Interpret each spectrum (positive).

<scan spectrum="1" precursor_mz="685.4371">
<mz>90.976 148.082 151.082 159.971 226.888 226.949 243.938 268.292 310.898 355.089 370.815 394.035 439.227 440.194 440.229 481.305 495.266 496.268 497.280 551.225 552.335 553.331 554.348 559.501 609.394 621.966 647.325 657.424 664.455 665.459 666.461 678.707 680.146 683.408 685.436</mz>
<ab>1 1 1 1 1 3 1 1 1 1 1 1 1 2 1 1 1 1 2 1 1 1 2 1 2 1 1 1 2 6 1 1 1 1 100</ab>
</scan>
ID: Best ion formula, uncertain: C42H63NaO4P+. Another ion of the same compound would help confirm this. RT 14.3 min.

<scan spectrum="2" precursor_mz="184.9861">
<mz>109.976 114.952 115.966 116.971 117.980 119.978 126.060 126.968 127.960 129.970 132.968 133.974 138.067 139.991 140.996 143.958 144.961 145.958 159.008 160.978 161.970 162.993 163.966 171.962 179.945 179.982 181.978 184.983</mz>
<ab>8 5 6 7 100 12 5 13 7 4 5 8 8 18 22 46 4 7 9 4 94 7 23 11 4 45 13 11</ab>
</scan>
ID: Likely inorganic or metal-containing ion. RT 14.3 min.

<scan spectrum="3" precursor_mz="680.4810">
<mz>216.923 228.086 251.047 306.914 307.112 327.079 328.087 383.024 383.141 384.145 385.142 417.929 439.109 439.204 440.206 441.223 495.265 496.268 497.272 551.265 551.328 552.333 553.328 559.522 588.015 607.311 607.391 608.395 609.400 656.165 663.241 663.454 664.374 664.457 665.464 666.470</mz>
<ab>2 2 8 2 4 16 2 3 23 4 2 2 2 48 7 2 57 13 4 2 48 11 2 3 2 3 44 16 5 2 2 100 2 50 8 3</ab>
<annotation>"" "" "" "" "C23H15O+" "" "" "" "C22H24O4P+" "" "" "" "" "C26H32O4P+" "" "" "C30H40O4P+" "" "" "" "C34H48O4P+" "" "" "" "" "" "C38H56O4P+ (C4H11N lost)" "" "" "" "" "C42H64O4P+ (NH3 lost)" "" "" "" ""</annotation>
</scan>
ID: [M+NH4]+ of C42H63O4P, probably Tris(2,4-di-tert-butylphenyl)phosphate, CC(C)(C)c1ccc(OP(=O)(Oc2ccc(C(C)(C)C)cc2C(C)(C)C)Oc2ccc(C(C)(C)C)cc2C(C)(C)C)c(C(C)(C)C)c1. Class: Organic phosphoric acids and derivatives. RT 14.3 min.
Candidates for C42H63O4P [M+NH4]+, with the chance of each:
- Tris(2,4-di-tert-butylphenyl)phosphate, CC(C)(C)c1ccc(OP(=O)(Oc2ccc(C(C)(C)C)cc2C(C)(C)C)Oc2ccc(C(C)(C)C)cc2C(C)(C)C)c(C(C)(C)C)c1 0.83
- something else 0.17

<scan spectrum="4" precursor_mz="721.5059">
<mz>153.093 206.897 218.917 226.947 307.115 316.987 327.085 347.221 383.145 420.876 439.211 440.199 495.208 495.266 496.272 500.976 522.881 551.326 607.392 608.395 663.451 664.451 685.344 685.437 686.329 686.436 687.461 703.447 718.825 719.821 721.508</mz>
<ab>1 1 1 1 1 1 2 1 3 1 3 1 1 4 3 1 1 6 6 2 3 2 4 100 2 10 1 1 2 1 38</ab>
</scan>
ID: Best ion formula, uncertain: C44H70N2O4P+. Another ion of the same compound would help confirm this. Some main peaks are unassigned, so the spectrum may be mixed. RT 14.3 min.

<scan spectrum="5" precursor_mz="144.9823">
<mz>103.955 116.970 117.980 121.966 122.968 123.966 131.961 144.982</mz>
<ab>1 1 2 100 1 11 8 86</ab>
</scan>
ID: Likely inorganic or metal-containing ion. RT 14.4 min.

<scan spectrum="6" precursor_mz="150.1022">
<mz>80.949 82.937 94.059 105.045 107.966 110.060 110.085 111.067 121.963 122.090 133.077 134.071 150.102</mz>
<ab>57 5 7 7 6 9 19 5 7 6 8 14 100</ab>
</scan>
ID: Best ion formula, uncertain: C8H12N3+. This scan alone may not settle the call. RT 14.4 min.

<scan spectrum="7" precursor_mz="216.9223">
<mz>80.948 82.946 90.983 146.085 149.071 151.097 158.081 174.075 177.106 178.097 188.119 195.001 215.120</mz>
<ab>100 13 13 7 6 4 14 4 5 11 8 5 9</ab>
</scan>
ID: Likely salt cluster ion: C2O2ClF3Na3+. This scan alone may not settle the call. RT 14.4 min.

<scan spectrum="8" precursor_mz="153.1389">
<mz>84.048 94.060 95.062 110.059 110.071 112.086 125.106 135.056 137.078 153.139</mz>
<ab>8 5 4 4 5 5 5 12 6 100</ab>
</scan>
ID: Best ion formula, uncertain: C9H17N2+. RT 14.4 min.

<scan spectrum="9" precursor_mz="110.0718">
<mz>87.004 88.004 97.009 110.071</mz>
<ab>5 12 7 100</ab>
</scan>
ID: Likely formula C5H7N3 ([M+H]+, ion C5H8N3+). RT 14.5 min.

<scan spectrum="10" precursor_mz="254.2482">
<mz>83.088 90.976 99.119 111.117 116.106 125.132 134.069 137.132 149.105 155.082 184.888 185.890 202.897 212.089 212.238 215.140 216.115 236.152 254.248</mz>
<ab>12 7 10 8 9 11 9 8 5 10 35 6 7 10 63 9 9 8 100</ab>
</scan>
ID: Best ion formula, uncertain: C16H32NO+. RT 14.5 min.

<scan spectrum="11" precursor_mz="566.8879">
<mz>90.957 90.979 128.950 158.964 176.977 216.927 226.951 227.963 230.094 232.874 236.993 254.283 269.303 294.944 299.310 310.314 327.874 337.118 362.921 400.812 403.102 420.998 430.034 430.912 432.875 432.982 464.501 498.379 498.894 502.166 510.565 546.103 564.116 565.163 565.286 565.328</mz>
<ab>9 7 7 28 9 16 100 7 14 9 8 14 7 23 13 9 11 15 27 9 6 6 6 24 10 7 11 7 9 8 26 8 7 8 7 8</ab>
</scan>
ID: Likely inorganic or metal-containing ion. This scan alone may not settle the call. RT 14.5 min.

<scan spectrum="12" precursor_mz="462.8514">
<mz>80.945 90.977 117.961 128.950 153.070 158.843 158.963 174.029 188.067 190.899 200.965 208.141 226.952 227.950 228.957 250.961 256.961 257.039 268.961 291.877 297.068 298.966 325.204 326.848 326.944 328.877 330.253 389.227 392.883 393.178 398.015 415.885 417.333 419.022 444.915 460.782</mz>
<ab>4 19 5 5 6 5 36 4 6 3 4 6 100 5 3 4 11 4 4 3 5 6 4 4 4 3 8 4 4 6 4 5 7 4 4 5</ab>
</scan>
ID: Likely inorganic or metal-containing ion. This scan alone may not settle the call. RT 14.5 min.

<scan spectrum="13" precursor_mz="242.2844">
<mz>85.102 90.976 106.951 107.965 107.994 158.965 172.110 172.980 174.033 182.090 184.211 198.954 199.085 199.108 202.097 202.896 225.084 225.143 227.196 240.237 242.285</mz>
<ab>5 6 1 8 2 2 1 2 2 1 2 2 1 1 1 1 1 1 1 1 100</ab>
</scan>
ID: Best ion formula, uncertain: C16H36N+. RT 14.5 min.

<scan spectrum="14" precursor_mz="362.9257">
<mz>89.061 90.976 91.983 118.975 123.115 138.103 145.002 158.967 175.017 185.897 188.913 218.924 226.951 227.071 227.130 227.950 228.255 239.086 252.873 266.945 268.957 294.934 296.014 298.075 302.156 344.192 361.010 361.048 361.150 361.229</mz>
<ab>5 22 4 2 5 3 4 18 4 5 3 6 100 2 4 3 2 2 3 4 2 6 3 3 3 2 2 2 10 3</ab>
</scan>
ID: Likely inorganic or metal-containing ion. RT 14.5 min.

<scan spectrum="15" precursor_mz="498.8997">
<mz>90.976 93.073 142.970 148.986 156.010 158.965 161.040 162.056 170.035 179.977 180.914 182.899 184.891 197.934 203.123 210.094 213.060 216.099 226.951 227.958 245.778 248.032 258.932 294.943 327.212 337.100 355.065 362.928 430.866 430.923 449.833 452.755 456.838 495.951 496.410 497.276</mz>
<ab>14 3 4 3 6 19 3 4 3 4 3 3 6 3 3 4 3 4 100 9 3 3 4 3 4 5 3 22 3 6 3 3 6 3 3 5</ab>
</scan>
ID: Likely inorganic or metal-containing ion. RT 14.5 min.

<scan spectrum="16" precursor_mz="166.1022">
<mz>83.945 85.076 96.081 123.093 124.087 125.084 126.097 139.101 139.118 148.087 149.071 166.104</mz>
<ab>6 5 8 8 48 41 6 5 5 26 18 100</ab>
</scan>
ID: No confident formula. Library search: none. RT 14.5 min.

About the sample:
Organism or sample type: Citrus sinensis
Acquired on: maXis 4G
Study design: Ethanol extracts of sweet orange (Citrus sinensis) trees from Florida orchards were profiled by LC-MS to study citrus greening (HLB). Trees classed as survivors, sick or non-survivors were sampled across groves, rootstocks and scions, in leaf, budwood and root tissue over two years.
Preparation in this study: Ethanol extraction of leaf, budwood and root tissue; LC-MS/MS on a Bruker maXis 4G qTOF; ethanol blanks run on plates.
Material: Leaf
Strain: Ruby Red scion
Health: Sick
Extract: ethanol
Genotype: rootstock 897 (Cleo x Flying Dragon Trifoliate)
Disease rating: 4
Setting: orchard grove
Project: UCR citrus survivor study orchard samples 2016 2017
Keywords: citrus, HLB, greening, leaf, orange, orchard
